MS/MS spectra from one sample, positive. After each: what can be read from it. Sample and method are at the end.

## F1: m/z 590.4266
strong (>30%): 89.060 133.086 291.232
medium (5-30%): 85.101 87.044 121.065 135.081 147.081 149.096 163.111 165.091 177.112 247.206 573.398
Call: [M+NH4]+ of C31H56O9; a weak lead is CCCCCCCCCc1ccc(OCCOCCOCCOCCOCCOCCOCCOCCO)cc1 or something close to it. Class: Phenol ethers. Eluted at 10.3 min.
Fragment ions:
291.232 = C19H31O2+
247.206 = C17H27O+
165.091 = C10H13O2+
163.111 = C11H15O+
149.096 = C10H13O+
147.081 = C10H11O+
135.081 = C9H11O+
121.065 = C8H9O+
87.044 = C4H7O2+
85.101 = C6H13+
Structure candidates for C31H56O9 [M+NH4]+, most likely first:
CCCCCCCCCc1ccc(OCCOCCOCCOCCOCCOCCOCCOCCO)cc1 (0.30)
CCCCCCC(C)(C)c1ccc(OCCOCCOCCOCCOCCOCCOCCOCCO)cc1 (0.20)
something else (0.50)

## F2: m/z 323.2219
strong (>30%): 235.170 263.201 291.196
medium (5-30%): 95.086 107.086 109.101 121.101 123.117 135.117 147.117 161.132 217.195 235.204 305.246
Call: Ion C19H31O4+, likely [M+H]+ of C19H30O4; structure open. Eluted at 10.3 min.
Fragment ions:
291.196 = C18H27O3+
263.201 = C17H27O2+
235.170 = C15H23O2+
217.195 = C16H25+
161.132 = C12H17+
147.117 = C11H15+
135.117 = C10H15+
123.117 = C9H15+
121.101 = C9H13+
109.101 = C8H13+
107.086 = C8H11+
95.086 = C7H11+

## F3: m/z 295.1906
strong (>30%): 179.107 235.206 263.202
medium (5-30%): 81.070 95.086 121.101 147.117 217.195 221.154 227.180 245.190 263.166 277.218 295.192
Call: Ion C17H27O4+, likely [M+H]+ of C17H26O4; structure open. Eluted at 10.3 min.
Fragment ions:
295.192 = precursor
221.154 = C14H21O2+
217.195 = C16H25+
179.107 = C11H15O2+
147.117 = C11H15+
121.101 = C9H13+
95.086 = C7H11+
81.070 = C6H9+

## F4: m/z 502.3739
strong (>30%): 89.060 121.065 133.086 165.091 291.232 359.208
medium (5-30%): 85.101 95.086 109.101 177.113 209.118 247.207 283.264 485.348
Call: [M+NH4]+ of C27H48O7; a weak lead is CCCCCCCCCc1ccc(OCCOCCOCCOCCOCCOCCO)cc1 or something close to it. Class: Benzene and substituted derivatives. Eluted at 10.3 min.
Fragment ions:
485.348 = C27H49O7+
283.264 = C18H35O2+
247.207 = C17H27O+
209.118 = C12H17O3+
165.091 = C10H13O2+
121.065 = C8H9O+
109.101 = C8H13+
95.086 = C7H11+
85.101 = C6H13+
Structure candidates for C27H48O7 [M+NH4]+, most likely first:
CCCCCCC(C)(C)c1ccc(OCCOCCOCCOCCOCCOCCO)cc1 (0.21)
CCCCCCCCCc1ccc(OCCOCCOCCOCCOCCOCCO)cc1 (0.14)
something else (0.65)

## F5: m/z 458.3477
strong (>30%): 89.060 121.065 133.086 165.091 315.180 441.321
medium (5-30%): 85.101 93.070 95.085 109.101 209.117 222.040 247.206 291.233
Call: [M+NH4]+ of C25H44O6; a weak lead is CCCCCCCCCc1ccc(OCCOCCOCCOCCOCCO)cc1 or something close to it. Class: Benzene and substituted derivatives. Eluted at 10.3 min.
Fragment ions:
441.321 = C25H45O6+
315.180 = C16H27O6+
247.206 = C17H27O+
209.117 = C12H17O3+
165.091 = C10H13O2+
121.065 = C8H9O+
109.101 = C8H13+
95.085 = C7H11+
93.070 = C7H9+
85.101 = C6H13+
Structure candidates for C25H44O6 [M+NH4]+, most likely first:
CCCCCCC(C)(C)c1ccc(OCCOCCOCCOCCOCCO)cc1 (0.28)
CCCCCCCCCc1ccc(OCCOCCOCCOCCOCCO)cc1 (0.14)
something else (0.58)

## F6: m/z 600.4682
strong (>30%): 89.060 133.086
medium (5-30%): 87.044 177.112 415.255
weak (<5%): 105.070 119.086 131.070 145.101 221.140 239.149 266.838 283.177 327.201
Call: [M+NH4]+ of C30H62O10; probably Polidocanol, CCCCCCCCCCCCOCCOCCOCCOCCOCCOCCOCCOCCOCCO or a near isomer. Class: Organooxygen compounds. Eluted at 10.4 min.
Fragment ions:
415.255 = C18H39O10+
177.112 = C8H17O4+
133.086 = C6H13O3+
89.060 = C4H9O2+
87.044 = C4H7O2+
Structure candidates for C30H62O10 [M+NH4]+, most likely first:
Polidocanol, CCCCCCCCCCCCOCCOCCOCCOCCOCCOCCOCCOCCOCCO (0.70)
something else (0.30)

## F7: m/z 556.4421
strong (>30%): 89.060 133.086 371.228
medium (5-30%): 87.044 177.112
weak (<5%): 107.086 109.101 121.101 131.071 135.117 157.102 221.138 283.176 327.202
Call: [M+NH4]+ of C28H58O9; a weak lead is Octaethylene glycol monododecyl ether, CCCCCCCCCCCCOCCOCCOCCOCCOCCOCCOCCOCCO or something close to it. Class: Organooxygen compounds. Eluted at 10.4 min.
Fragment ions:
371.228 = C16H35O9+
177.112 = C8H17O4+
133.086 = C6H13O3+
89.060 = C4H9O2+
87.044 = C4H7O2+
Structure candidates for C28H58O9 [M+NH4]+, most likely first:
Octaethylene glycol monododecyl ether, CCCCCCCCCCCCOCCOCCOCCOCCOCCOCCOCCOCCO (0.63)
something else (0.37)

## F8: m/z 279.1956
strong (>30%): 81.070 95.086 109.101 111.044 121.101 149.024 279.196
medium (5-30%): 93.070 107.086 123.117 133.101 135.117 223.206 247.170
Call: Ion formula C17H27O3+; adduct and structure open. Eluted at 10.4 min.
Fragment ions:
279.196 = precursor
247.170 = C16H23O2+
223.206 = C15H27O+
135.117 = C10H15+
133.101 = C10H13+
123.117 = C9H15+
121.101 = C9H13+
111.044 = C6H7O2+
109.101 = C8H13+
107.086 = C8H11+
95.086 = C7H11+
93.070 = C7H9+
81.070 = C6H9+

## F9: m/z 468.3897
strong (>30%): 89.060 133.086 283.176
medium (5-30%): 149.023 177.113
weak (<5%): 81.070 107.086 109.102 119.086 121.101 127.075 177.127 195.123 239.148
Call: Ion C24H54NO7+, likely [M+NH4]+ of C24H50O7; structure open. Class: Organooxygen compounds. Eluted at 10.4 min.
Fragment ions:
283.176 = C12H27O7+
239.148 = C10H23O6+
195.123 = C8H19O5+
127.075 = C7H11O2+
Structure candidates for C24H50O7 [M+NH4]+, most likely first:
Hexaethylene glycol monododecyl ether, CCCCCCCCCCCCOCCOCCOCCOCCOCCOCCO (0.21)
CCCCCCCCCCC(C)OCCOCCOCCOCCOCCOCCO (in silico) (0.05)
something else (0.74)

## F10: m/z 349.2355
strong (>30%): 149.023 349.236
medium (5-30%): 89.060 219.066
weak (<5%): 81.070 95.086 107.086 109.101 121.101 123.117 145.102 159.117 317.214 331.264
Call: Ion formula C19H34NaO4+; adduct and structure open. This ion alone may not settle the call. Eluted at 10.5 min.

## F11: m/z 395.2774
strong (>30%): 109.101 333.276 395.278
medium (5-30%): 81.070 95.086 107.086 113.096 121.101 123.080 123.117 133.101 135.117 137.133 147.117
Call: Tentative composition C21H40NaO5+. This ion alone may not settle the call. Eluted at 10.5 min.
Fragment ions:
395.278 = precursor
333.276 = C20H38NaO2+
147.117 = C11H15+
137.133 = C10H17+
135.117 = C10H15+
133.101 = C10H13+
123.117 = C9H15+
123.080 = C8H11O+
121.101 = C9H13+
113.096 = C7H13O+
109.101 = C8H13+
107.086 = C8H11+
95.086 = C7H11+
81.070 = C6H9+

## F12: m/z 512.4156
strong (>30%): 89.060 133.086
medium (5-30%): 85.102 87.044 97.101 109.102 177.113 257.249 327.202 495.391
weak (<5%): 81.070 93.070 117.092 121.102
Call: [M+NH4]+ of C26H54O8; a weak lead is Dodecylheptaglycol, CCCCCCCCCCCCOCCOCCOCCOCCOCCOCCOCCO or something close to it. Class: Organooxygen compounds. Eluted at 10.5 min.
Fragment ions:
495.391 = C26H55O8+
327.202 = C14H31O8+
257.249 = C16H33O2+
177.113 = C8H17O4+
133.086 = C6H13O3+
121.102 = C9H13+
117.092 = C6H13O2+
109.102 = C8H13+
97.101 = C7H13+
93.070 = C7H9+
89.060 = C4H9O2+
87.044 = C4H7O2+
85.102 = C6H13+
81.070 = C6H9+
Structure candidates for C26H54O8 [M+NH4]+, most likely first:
Dodecylheptaglycol, CCCCCCCCCCCCOCCOCCOCCOCCOCCOCCOCCO (0.69)
something else (0.31)

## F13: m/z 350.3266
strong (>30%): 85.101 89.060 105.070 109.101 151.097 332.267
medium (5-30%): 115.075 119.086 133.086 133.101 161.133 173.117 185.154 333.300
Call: Ion C19H44NO4+, likely [M+NH4]+ of C19H40O4; structure open. Class: Organooxygen compounds. Eluted at 10.6 min.
Fragment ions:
333.300 = C19H41O4+
185.154 = C11H21O2+
173.117 = C9H17O3+
161.133 = C12H17+
151.097 = C6H15O4+
133.101 = C10H13+
119.086 = C9H11+
115.075 = C6H11O2+
109.101 = C8H13+
105.070 = C8H9+
85.101 = C6H13+
Structure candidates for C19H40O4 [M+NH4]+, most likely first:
2-[2-(2-tridecoxyethoxy)ethoxy]ethanol, CCCCCCCCCCCCCOCCOCCOCCO (0.48)
something else (0.52)

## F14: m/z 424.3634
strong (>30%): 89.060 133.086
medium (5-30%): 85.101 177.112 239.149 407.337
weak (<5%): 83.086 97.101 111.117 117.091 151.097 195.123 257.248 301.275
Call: [M+NH4]+ of C22H46O6; probably Laureth-5, CCCCCCCCCCCCOCCOCCOCCOCCOCCO or a near isomer. Class: Organooxygen compounds. Eluted at 10.6 min.
Fragment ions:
407.337 = C22H47O6+
239.149 = C10H23O6+
151.097 = C6H15O4+
85.101 = C6H13+
Structure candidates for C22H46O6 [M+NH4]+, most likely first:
Laureth-5, CCCCCCCCCCCCOCCOCCOCCOCCOCCO (0.82)
something else (0.18)

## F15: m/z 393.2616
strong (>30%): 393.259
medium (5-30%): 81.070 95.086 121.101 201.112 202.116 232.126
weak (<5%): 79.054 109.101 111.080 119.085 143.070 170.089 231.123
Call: Tentative composition C21H38NaO5+. This ion alone may not settle the call. Eluted at 10.6 min.
Fragment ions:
393.259 = precursor
231.123 = C11H19O5+
201.112 = C10H17O4+
143.070 = C7H11O3+
121.101 = C9H13+
119.085 = C9H11+
111.080 = C7H11O+
109.101 = C8H13+
95.086 = C7H11+
81.070 = C6H9+
79.054 = C6H7+

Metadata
Source given for the study: environmental samples
Study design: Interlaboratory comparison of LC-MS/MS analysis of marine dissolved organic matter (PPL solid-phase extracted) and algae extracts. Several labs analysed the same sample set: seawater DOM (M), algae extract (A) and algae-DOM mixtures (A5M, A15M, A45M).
Method: laboratory 1
Extract: PPL solid-phase extraction
Material: algae extract 5% in marine DOM
Data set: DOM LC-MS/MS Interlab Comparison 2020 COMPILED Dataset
